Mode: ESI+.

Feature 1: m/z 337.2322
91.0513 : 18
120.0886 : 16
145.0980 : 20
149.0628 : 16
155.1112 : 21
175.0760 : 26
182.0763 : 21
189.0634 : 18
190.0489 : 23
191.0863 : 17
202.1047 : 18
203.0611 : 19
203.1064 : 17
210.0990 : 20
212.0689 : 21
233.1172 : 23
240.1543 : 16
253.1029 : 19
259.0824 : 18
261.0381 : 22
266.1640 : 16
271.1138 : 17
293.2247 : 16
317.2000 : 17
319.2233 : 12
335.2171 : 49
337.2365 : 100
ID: Best ion formula, uncertain: C18H34NaO4+. Another ion of the same compound would help confirm this. RT = 5.1 min

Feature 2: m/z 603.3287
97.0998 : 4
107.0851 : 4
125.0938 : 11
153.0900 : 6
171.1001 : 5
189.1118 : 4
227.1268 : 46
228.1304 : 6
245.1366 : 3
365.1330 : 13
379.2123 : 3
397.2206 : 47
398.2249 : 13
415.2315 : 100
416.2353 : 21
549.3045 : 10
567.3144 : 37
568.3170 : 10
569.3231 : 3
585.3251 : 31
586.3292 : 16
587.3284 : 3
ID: Best ion formula, uncertain: C30H51O12+. RT = 5.2 min.
Fragment ions: m/z 585.3251 C30H49O11+ loss of H2O; m/z 567.3144 C30H47O10+ loss of 2 H2O; m/z 549.3045 C30H45O9+ loss of 3 H2O; m/z 415.2315 C21H35O8+ loss of C9H16O4; m/z 397.2206 C21H33O7+; m/z 227.1268 C12H19O4+; m/z 189.1118 C9H17O4+; m/z 171.1001 C9H15O3+; m/z 153.0900 C9H13O2+; m/z 125.0938 C8H13O+

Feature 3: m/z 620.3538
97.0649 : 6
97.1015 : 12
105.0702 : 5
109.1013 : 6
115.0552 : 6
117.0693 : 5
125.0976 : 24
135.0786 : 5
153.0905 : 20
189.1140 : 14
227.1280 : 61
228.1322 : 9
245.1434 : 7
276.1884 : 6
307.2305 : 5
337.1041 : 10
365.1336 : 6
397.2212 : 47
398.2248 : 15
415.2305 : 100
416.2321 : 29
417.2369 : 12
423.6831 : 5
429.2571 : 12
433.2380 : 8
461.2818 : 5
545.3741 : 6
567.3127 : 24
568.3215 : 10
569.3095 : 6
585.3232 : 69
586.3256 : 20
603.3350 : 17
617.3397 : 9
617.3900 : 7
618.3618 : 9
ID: Best ion formula, uncertain: C30H54NO12+. RT = 5.2 min.
Fragment ions: m/z 603.3350 C30H51O12+ loss of NH3; m/z 585.3232 C30H49O11+ loss of H2O + NH3; m/z 567.3127 C30H47O10+ loss of 2 H2O + NH3; m/z 461.2818 C27H41O6+ loss of C3H13NO6; m/z 433.2380 C21H37O9+ loss of C9H17NO3; m/z 415.2305 C21H35O8+; m/z 397.2212 C21H33O7+; m/z 337.1041 C20H17O5+; m/z 227.1280 C12H19O4+; m/z 153.0905 C9H13O2+; m/z 135.0786 C9H11O+; m/z 117.0693 C9H9+; m/z 115.0552 C9H7+; m/z 109.1013 C8H13+; m/z 105.0702 C8H9+; m/z 97.1015 C7H13+; m/z 97.0649 C6H9O+

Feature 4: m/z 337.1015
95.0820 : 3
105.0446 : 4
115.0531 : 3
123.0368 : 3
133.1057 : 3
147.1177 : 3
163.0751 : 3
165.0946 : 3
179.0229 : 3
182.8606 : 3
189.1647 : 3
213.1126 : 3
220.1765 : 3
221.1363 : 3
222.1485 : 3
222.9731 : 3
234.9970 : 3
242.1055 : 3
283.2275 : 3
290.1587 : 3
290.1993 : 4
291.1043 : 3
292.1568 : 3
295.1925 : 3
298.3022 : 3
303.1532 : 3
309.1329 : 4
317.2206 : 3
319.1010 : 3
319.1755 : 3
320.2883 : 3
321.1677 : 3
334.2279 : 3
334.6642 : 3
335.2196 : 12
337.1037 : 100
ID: Best ion formula, uncertain: C18H18NaO5+. Another ion of the same compound would help confirm this. RT = 5.3 min

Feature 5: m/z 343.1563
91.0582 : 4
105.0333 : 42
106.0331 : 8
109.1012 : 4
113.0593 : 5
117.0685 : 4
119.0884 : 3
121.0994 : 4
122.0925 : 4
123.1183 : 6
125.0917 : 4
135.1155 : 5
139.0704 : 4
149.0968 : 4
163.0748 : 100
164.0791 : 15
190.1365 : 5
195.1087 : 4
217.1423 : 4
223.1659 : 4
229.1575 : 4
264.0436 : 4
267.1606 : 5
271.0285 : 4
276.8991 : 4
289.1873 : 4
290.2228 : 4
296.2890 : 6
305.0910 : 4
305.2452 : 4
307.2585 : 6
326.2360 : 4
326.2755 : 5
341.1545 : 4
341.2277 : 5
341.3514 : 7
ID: [M+H]+ of C20H22O5; best candidate, uncertain: Di(propylene glycol) dibenzoate, CC(COCC(C)OC(=O)c1ccccc1)OC(=O)c1ccccc1. Class: Benzene and substituted derivatives. Estimated probability 0.52. RT = 5.8 min.
Fragment ions: m/z 163.0748 C10H11O2+ loss of C10H12O3; m/z 135.1155 C10H15+; m/z 113.0593 C6H9O2+; m/z 105.0333 C7H5O+
Possible structures for C20H22O5 [M+H]+ (probability): Di(propylene glycol) dibenzoate, CC(COCC(C)OC(=O)c1ccccc1)OC(=O)c1ccccc1 (0.52); 3-(3-benzoyloxypropoxy)propyl benzoate, O=C(OCCCOCCCOC(=O)c1ccccc1)c1ccccc1 (0.08); 2-(2-benzoyloxypropoxy)propyl benzoate, CC(COC(=O)c1ccccc1)OCC(C)OC(=O)c1ccccc1 (0.08); none of these (0.32)

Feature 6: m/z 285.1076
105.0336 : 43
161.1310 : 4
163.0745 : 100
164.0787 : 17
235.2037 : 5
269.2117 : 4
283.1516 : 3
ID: [M+H]+ of C17H16O4; best candidate, uncertain: CC(COC(=O)c1ccccc1)OC(=O)c1ccccc1. Estimated probability 0.66. RT = 5.8 min.
Fragment ions: m/z 163.0745 C10H11O2+ loss of C7H6O2; m/z 105.0336 C7H5O+ loss of C10H12O3
Possible structures for C17H16O4 [M+H]+ (probability): CC(COC(=O)c1ccccc1)OC(=O)c1ccccc1 (0.66); 3-benzoyloxypropyl benzoate, O=C(OCCCOC(=O)c1ccccc1)c1ccccc1 (0.14); none of these (0.20)

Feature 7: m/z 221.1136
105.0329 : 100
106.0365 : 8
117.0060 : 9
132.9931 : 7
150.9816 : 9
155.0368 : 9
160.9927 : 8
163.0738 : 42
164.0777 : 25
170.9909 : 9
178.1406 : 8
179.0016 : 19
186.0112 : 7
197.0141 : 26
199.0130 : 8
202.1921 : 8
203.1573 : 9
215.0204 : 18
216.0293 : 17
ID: Likely formula C13H16O3 ([M+H]+, ion C13H17O3+). Class: Benzene and substituted derivatives. Estimated probability 0.76. RT = 6.1 min.
Fragment ions: m/z 163.0738 C10H11O2+ loss of C3H6O; m/z 105.0329 C7H5O+ loss of C6H12O2

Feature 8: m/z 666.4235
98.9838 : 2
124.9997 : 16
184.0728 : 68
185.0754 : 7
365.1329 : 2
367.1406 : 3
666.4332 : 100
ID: Likely the lipid PC 25:1;O2 (C33H64NO10P, [M+H]+). Estimated probability 0.78. RT = 6.4 min.
Fragment ions: m/z 666.4332 C33H65NO10P+ precursor; m/z 124.9997 C2H6O4P+

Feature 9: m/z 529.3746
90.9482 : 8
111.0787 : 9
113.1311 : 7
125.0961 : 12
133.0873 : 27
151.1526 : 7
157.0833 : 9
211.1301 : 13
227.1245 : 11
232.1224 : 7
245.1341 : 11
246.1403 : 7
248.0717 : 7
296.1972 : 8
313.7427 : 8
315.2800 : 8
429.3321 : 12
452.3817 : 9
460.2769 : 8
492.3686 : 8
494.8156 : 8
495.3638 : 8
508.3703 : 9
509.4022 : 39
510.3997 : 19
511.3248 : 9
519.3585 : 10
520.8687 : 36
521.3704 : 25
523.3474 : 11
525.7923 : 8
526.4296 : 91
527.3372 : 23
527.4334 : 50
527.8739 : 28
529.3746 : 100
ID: Best ion formula, uncertain: C29H53O8+. Another ion of the same compound would help confirm this. Some main peaks are unassigned, so the spectrum may be mixed. RT = 6.5 min

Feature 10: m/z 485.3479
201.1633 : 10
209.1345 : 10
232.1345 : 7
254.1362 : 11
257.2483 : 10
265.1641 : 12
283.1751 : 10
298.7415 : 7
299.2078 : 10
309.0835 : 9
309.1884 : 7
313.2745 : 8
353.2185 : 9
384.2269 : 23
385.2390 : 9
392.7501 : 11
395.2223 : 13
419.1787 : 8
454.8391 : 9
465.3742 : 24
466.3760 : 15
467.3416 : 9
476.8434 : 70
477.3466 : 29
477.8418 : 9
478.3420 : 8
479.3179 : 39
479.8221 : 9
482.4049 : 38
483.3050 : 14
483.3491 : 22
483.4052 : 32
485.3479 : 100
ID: Best ion formula, uncertain: C27H49O7+. Another ion of the same compound would help confirm this. Some main peaks are unassigned, so the spectrum may be mixed. RT = 6.5 min

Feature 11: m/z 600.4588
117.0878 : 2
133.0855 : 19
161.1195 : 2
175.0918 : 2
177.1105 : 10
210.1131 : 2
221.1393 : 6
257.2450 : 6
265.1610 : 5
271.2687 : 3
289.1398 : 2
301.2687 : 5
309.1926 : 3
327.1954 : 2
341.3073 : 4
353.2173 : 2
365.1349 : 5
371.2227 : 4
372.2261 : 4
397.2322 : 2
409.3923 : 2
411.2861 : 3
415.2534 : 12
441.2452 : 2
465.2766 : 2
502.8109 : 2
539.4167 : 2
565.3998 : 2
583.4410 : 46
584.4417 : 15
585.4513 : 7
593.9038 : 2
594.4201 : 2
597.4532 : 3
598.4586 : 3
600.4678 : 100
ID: [M+NH4]+ of C30H62O10; a weak lead is Polidocanol, CCCCCCCCCCCCOCCOCCOCCOCCOCCOCCOCCOCCOCCO or something close to it. Estimated probability 0.54. RT = 6.6 min.
Fragment ions: m/z 600.4678 C30H66NO10+ precursor; m/z 583.4410 C30H63O10+ loss of NH3; m/z 539.4167 C28H59O9+ loss of C2H7NO; m/z 415.2534 C18H39O10+ loss of C12H27N; m/z 371.2227 C16H35O9+; m/z 301.2687 C18H37O3+; m/z 265.1610 C12H25O6+; m/z 257.2450 C16H33O2+; m/z 210.1131 C11H16NO3+; m/z 177.1105 C8H17O4+; m/z 133.0855 C6H13O3+
Possible structures for C30H62O10 [M+NH4]+ (probability): Polidocanol, CCCCCCCCCCCCOCCOCCOCCOCCOCCOCCOCCOCCOCCO (0.54); none of these (0.46)

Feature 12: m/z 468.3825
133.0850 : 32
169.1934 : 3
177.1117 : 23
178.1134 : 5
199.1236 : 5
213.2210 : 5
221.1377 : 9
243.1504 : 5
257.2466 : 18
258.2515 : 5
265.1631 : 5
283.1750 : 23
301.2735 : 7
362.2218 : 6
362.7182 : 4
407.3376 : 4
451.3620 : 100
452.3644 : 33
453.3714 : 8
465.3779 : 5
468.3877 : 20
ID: [M+NH4]+ of C24H50O7; a weak lead is Hexaethylene glycol monododecyl ether, CCCCCCCCCCCCOCCOCCOCCOCCOCCOCCO or something close to it. Class: Organooxygen compounds. Estimated probability 0.51. RT = 6.7 min.
Fragment ions: m/z 468.3877 C24H54NO7+ precursor; m/z 451.3620 C24H51O7+ loss of NH3; m/z 407.3376 C22H47O6+ loss of C2H7NO; m/z 283.1750 C12H27O7+ loss of C12H27N; m/z 257.2466 C16H33O2+; m/z 213.2210 C14H29O+
Possible structures for C24H50O7 [M+NH4]+ (probability): Hexaethylene glycol monododecyl ether, CCCCCCCCCCCCOCCOCCOCCOCCOCCOCCO (0.37); none of these (0.63)

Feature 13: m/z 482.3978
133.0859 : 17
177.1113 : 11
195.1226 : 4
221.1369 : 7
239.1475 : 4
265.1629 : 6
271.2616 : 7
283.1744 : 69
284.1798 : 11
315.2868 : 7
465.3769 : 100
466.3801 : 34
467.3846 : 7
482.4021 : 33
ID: Likely formula C25H52O7 ([M+NH4]+, ion C25H56NO7+). Class: Organooxygen compounds. Estimated probability 0.87. RT = 6.7 min.
Fragment ions: m/z 482.4021 C25H56NO7+ precursor; m/z 465.3769 C25H53O7+ loss of NH3; m/z 283.1744 C12H27O7+ loss of C13H29N; m/z 265.1629 C12H25O6+; m/z 239.1475 C10H23O6+
Possible structures for C25H52O7 [M+NH4]+ (probability): CCCCCCCCCCCCCOCCOCCOCCOCCOCCOCCO (0.33); CC(C)CCCCCCCCCCOCCOCCOCCOCCOCCOCCO (0.15); none of these (0.52)

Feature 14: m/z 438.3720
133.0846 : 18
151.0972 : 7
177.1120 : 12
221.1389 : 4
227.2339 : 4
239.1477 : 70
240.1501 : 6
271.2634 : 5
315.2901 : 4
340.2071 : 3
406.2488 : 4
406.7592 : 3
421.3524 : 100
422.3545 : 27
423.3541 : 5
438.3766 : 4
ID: Best ion formula, uncertain: C23H52NO6+. Estimated probability 0.53. RT = 6.7 min.
Fragment ions: m/z 438.3766 C23H52NO6+ precursor; m/z 421.3524 C23H49O6+ loss of NH3; m/z 239.1477 C10H23O6+ loss of C13H29N; m/z 227.2339 C15H31O+; m/z 151.0972 C6H15O4+
Possible structures for C23H48O6 [M+NH4]+ (probability): 2-[2-[2-[2-(2-tridecoxyethoxy)ethoxy]ethoxy]ethoxy]ethanol, CCCCCCCCCCCCCOCCOCCOCCOCCOCCO (0.23); none of these (0.77)

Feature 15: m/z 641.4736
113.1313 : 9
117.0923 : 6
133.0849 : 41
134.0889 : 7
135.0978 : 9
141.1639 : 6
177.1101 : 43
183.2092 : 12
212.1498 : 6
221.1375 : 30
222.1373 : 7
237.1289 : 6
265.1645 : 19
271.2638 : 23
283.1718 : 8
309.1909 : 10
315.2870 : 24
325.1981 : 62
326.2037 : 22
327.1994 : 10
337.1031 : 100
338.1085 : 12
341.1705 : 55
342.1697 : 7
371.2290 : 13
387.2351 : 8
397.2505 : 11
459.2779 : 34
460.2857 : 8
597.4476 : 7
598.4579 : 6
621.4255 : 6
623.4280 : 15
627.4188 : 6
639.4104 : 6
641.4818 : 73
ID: Likely formula C33H68O11 ([M+H]+, ion C33H69O11+). Class: Organooxygen compounds. Estimated probability 0.92. RT = 6.7 min.
Fragment ions: m/z 641.4818 C33H69O11+ precursor; m/z 597.4476 C31H65O10+ loss of C2H4O; m/z 459.2779 C20H43O11+ loss of C13H26; m/z 371.2290 C16H35O9+; m/z 327.1994 C14H31O8+; m/z 325.1981 C18H29O5+; m/z 315.2870 C19H39O3+; m/z 309.1909 C14H29O7+; m/z 283.1718 C12H27O7+; m/z 271.2638 C17H35O2+; m/z 265.1645 C12H25O6+; m/z 221.1375 C10H21O5+; m/z 183.2092 C13H27+; m/z 177.1101 C8H17O4+; m/z 141.1639 C10H21+; m/z 133.0849 C6H13O3+; m/z 113.1313 C8H17+
Possible structures for C33H68O11 [M+H]+ (probability): C13-Alcohol-10-ethoxylate, CCCCCCCCCCCCCOCCOCCOCCOCCOCCOCCOCCOCCOCCOCCO (0.23); CC(C)CCCCCCCCCCOCCOCCOCCOCCOCCOCCOCCOCCOCCOCCO (0.07); none of these (0.70)

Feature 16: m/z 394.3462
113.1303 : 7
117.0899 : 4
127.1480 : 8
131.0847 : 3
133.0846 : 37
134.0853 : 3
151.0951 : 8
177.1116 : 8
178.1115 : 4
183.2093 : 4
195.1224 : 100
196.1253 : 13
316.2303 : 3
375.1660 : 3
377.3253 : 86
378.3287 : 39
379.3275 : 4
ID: Best ion formula, uncertain: C21H48NO5+. Class: Organooxygen compounds. Estimated probability 0.85. RT = 6.7 min.
Fragment ions: m/z 377.3253 C21H45O5+ loss of NH3; m/z 195.1224 C8H19O5+ loss of C13H29N; m/z 183.2093 C13H27+; m/z 151.0951 C6H15O4+; m/z 127.1480 C9H19+; m/z 117.0899 C6H13O2+; m/z 113.1303 C8H17+
Possible structures for C21H44O5 [M+NH4]+ (probability): 2-[2-[2-(2-tridecoxyethoxy)ethoxy]ethoxy]ethanol, CCCCCCCCCCCCCOCCOCCOCCOCCO (0.11); none of these (0.89)

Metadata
Organism: Homo sapiens
Acquired on: maXis
Study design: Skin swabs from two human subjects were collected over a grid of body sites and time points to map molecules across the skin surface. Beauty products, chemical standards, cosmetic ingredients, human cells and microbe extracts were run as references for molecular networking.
Sample: material: skin swab
Data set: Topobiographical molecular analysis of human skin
